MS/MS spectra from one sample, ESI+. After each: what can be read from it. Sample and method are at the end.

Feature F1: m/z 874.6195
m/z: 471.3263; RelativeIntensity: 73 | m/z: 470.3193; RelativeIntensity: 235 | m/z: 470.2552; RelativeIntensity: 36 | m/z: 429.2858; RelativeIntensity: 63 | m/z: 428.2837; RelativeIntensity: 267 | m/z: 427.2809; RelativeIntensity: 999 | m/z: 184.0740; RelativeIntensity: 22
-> Tentative composition C54H84NO8+. Another ion of the same compound would help confirm this. Eluted at 6.2 min.

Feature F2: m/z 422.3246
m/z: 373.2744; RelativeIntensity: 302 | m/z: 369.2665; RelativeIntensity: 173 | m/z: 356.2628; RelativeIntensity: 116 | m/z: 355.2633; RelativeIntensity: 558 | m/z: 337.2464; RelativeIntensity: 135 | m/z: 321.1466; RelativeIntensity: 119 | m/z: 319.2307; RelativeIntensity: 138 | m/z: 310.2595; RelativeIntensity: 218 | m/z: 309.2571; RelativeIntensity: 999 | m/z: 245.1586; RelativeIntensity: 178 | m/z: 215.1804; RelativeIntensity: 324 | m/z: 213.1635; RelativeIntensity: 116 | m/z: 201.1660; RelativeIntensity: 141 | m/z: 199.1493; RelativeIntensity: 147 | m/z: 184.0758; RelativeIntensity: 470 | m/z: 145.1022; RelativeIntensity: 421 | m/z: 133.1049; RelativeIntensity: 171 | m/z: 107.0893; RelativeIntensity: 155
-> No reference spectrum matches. Ranked ion formulas (unconfirmed): C25H44NO4+ (score 0.75, explains 71%). Small ions: 145.1022 C11H13+. Eluted at 6.2 min.

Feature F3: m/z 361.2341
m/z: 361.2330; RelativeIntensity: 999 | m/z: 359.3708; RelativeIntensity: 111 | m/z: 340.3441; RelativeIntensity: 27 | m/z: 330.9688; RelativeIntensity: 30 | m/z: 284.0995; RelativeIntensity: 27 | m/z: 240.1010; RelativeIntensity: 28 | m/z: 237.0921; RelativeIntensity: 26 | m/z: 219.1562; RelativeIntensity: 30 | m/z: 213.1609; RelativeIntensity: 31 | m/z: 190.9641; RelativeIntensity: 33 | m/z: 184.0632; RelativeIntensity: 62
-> Composition C20H34NaO4+; not identified further. Another ion of the same compound would help confirm this. Eluted at 6.2 min.

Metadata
Source given for the study: animalia
Acquired on: maXis
Preparation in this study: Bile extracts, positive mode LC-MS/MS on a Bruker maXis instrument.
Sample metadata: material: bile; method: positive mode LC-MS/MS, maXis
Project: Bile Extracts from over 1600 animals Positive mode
